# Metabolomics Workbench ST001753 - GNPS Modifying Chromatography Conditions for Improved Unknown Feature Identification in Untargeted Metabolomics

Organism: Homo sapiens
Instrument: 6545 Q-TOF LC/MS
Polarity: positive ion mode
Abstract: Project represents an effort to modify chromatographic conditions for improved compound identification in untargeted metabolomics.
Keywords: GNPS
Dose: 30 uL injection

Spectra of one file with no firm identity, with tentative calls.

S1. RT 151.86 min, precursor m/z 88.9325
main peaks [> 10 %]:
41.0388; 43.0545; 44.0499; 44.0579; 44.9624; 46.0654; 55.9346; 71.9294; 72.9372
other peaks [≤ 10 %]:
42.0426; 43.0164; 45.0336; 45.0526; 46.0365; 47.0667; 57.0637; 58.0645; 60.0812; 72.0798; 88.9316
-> Likely iron adduct ion: FeHO2+. Confidence 0.97.

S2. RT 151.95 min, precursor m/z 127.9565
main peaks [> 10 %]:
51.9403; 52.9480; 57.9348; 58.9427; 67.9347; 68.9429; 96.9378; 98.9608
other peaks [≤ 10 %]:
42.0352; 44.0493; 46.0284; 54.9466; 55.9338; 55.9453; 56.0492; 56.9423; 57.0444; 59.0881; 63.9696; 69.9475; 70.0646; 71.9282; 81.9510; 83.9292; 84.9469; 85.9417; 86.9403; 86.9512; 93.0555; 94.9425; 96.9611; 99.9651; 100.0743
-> Reads as inorganic or metal-containing ion. Confidence 0.80.

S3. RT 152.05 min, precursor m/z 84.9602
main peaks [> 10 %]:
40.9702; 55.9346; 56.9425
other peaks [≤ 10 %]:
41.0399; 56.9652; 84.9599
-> Reads as inorganic or metal-containing ion. Confidence 0.80.

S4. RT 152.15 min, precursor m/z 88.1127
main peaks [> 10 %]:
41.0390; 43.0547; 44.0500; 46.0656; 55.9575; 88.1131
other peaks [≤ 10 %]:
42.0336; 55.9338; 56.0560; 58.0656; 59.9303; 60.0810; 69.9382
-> C5H14N+; most likely C5H13N as [M+H]+. No structure assigned. Confidence 0.89.
Candidates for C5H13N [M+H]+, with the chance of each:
N-ethylpropan-1-amine, CCCNCC, p=16%
N,N-dimethylpropan-1-amine, CCCN(C)C, p=8%
N-ethylpropan-2-amine, CCNC(C)C, p=4%
methanidyl-methyl-propan-2-ylazanium, [CH2-][NH+](C)C(C)C, p=3%
not listed, p=69%
Peaks:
m/z 41.0390 C3H5+ (loss of C2H9N)
m/z 43.0547 C3H7+ (loss of C2H7N)
m/z 44.0500 C2H6N+ (loss of C3H8)
m/z 46.0656 C2H8N+ (loss of C3H6)
m/z 58.0656 C3H8N+ (loss of C2H6)
m/z 60.0810 C3H10N+ (loss of C2H4)

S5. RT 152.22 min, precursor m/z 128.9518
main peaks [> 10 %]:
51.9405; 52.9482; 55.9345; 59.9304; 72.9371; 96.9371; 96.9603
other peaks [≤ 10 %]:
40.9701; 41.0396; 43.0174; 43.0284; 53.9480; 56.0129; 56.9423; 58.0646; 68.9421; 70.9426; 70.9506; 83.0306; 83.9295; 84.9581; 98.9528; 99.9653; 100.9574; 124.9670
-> Reads as inorganic or metal-containing ion. Confidence 0.80.

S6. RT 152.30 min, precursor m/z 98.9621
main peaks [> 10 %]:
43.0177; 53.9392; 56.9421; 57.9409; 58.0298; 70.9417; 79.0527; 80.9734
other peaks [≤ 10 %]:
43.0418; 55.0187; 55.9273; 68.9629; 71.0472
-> Reads as inorganic or metal-containing ion. Confidence 0.80.

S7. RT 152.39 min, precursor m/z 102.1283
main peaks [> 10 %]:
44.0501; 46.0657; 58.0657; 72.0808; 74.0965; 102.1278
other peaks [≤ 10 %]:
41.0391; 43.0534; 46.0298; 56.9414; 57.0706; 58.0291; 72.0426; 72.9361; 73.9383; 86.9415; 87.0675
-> [M+H]+ of C6H15N, probably Triethylamine, CCN(CC)CC. Confidence 0.80.
Candidates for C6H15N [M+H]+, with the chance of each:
Triethylamine, CCN(CC)CC, p=80%
not listed, p=20%
Peaks:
m/z 41.0391 C3H5+ (loss of C3H11N)
m/z 44.0501 C2H6N+ (loss of C4H10)
m/z 46.0657 C2H8N+ (loss of C4H8)
m/z 57.0706 C4H9+ (loss of C2H7N)
m/z 58.0657 C3H8N+ (loss of C3H8)
m/z 72.0808 C4H10N+ (loss of C2H6)
m/z 74.0965 C4H12N+ (loss of C2H4)
m/z 102.1278 C6H16N+ (precursor)

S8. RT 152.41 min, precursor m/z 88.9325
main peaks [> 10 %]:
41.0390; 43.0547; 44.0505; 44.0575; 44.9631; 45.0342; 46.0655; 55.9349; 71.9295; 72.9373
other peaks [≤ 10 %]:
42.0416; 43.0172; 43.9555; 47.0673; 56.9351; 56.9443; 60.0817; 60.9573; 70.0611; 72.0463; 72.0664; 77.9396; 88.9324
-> Likely iron adduct ion: FeHO2+. Confidence 0.97.

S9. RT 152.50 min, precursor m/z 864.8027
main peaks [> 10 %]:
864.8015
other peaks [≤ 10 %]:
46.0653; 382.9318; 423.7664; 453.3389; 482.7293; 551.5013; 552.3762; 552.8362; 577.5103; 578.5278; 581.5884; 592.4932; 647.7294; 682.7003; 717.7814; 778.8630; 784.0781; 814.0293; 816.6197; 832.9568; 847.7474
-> Best ion formula, uncertain: C54H106NO6+.

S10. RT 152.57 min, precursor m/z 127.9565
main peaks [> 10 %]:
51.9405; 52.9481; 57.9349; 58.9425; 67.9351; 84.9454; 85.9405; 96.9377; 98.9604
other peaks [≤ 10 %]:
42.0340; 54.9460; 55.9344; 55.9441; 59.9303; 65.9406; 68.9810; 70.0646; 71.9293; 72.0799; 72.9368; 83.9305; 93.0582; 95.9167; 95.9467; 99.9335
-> Reads as inorganic or metal-containing ion. Confidence 0.80.

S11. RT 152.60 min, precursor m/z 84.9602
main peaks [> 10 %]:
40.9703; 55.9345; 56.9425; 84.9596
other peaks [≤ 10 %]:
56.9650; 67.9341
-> Reads as inorganic or metal-containing ion. Confidence 0.80.

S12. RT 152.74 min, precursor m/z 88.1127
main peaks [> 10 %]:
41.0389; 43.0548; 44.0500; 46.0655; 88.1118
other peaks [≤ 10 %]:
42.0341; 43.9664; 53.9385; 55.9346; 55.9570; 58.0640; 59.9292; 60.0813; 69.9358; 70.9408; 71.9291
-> C5H14N+; most likely C5H13N as [M+H]+. No structure assigned. Likely class: Organonitrogen compounds. Confidence 0.89.
Candidates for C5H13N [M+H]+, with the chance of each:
N-ethylpropan-1-amine, CCCNCC, p=16%
N,N-dimethylpropan-1-amine, CCCN(C)C, p=8%
N-ethylpropan-2-amine, CCNC(C)C, p=4%
methanidyl-methyl-propan-2-ylazanium, [CH2-][NH+](C)C(C)C, p=3%
not listed, p=69%
Peaks:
m/z 41.0389 C3H5+ (loss of C2H9N)
m/z 43.0548 C3H7+ (loss of C2H7N)
m/z 44.0500 C2H6N+ (loss of C3H8)
m/z 46.0655 C2H8N+ (loss of C3H6)
m/z 60.0813 C3H10N+ (loss of C2H4)
m/z 88.1118 C5H14N+ (precursor)

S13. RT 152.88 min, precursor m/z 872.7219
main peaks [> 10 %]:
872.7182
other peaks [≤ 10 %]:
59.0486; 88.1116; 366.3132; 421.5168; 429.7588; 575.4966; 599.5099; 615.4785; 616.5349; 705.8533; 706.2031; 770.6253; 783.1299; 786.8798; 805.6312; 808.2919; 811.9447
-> By mass alone: 88.1116 C5H14N+, 59.0486 C3H7O+.

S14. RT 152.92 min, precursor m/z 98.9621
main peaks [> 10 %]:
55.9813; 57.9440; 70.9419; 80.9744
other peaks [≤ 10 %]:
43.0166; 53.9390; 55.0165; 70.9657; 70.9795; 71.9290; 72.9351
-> Reads as inorganic or metal-containing ion. Confidence 0.80.

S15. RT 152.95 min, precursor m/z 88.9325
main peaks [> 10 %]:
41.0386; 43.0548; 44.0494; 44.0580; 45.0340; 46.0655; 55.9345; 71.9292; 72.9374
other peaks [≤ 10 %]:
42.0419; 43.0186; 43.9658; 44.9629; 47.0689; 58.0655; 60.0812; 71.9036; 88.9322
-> Likely iron adduct ion: FeHO2+. Confidence 0.97.

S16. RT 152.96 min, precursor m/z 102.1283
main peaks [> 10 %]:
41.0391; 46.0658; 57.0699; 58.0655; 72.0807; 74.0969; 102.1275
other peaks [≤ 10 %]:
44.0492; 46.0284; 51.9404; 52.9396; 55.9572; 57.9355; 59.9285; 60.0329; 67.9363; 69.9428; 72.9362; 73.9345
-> [M+H]+ of C6H15N, probably Triethylamine, CCN(CC)CC. Likely class: Organonitrogen compounds. Confidence 0.80.
Candidates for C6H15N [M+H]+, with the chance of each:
Triethylamine, CCN(CC)CC, p=80%
not listed, p=20%
Peaks:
m/z 41.0391 C3H5+ (loss of C3H11N)
m/z 44.0492 C2H6N+ (loss of C4H10)
m/z 46.0658 C2H8N+ (loss of C4H8)
m/z 57.0699 C4H9+ (loss of C2H7N)
m/z 58.0655 C3H8N+ (loss of C3H8)
m/z 72.0807 C4H10N+ (loss of C2H6)
m/z 74.0969 C4H12N+ (loss of C2H4)
m/z 102.1275 C6H16N+ (precursor)
